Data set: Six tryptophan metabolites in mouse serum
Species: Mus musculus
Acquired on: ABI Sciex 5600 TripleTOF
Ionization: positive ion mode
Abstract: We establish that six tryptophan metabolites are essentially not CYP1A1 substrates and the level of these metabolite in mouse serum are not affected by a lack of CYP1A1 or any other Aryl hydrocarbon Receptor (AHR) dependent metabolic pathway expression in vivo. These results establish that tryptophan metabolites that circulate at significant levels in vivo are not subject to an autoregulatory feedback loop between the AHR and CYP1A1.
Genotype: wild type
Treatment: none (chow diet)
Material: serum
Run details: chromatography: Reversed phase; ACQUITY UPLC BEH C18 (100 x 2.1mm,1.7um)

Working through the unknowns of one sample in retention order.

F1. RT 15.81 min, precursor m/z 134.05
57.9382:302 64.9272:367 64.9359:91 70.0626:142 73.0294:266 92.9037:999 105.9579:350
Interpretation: Reads as inorganic or metal-containing ion. (p = 0.80)

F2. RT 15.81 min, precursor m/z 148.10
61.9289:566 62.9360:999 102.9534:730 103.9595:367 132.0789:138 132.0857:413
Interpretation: Reads as inorganic or metal-containing ion. (p = 0.80)

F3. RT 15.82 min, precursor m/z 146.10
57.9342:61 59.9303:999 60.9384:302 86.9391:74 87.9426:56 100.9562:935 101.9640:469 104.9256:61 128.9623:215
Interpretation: Reads as inorganic or metal-containing ion. (p = 0.80)

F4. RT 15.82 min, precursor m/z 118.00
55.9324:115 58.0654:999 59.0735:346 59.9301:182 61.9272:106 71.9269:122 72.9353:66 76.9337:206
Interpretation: Reads as inorganic or metal-containing ion. This scan alone may not settle the call. (p = 0.78)

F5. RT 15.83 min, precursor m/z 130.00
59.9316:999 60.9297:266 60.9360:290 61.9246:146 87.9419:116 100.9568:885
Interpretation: Reads as inorganic or metal-containing ion. (p = 0.80)

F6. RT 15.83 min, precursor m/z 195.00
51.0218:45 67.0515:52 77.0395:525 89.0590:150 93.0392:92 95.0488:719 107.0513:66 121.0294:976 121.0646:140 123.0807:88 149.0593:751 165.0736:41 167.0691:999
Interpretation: No formula scored well. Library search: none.

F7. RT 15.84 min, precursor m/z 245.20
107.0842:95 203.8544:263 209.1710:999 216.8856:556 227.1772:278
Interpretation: Reads as inorganic or metal-containing ion. This scan alone may not settle the call. (p = 0.78)

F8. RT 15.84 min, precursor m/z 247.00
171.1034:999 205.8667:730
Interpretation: Reads as inorganic or metal-containing ion. This scan alone may not settle the call. (p = 0.78)

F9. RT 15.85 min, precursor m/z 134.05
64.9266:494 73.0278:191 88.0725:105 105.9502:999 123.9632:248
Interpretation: Reads as inorganic or metal-containing ion. This scan alone may not settle the call. (p = 0.78)

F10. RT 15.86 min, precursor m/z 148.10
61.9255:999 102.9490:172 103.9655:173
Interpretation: Reads as inorganic or metal-containing ion. This scan alone may not settle the call. (p = 0.78)

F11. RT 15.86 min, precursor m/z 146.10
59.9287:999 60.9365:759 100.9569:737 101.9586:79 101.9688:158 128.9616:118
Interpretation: Reads as inorganic or metal-containing ion. (p = 0.80)

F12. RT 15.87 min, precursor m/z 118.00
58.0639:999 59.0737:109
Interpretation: Reads as inorganic or metal-containing ion. This scan alone may not settle the call. (p = 0.78)

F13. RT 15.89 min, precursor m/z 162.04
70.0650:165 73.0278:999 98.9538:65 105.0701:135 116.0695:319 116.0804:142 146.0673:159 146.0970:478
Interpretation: No formula scored well. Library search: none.

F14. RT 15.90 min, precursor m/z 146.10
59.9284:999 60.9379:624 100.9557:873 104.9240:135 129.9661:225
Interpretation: Reads as inorganic or metal-containing ion. (p = 0.80)

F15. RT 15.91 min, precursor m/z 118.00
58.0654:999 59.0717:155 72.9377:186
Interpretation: Reads as inorganic or metal-containing ion. This scan alone may not settle the call. (p = 0.78)
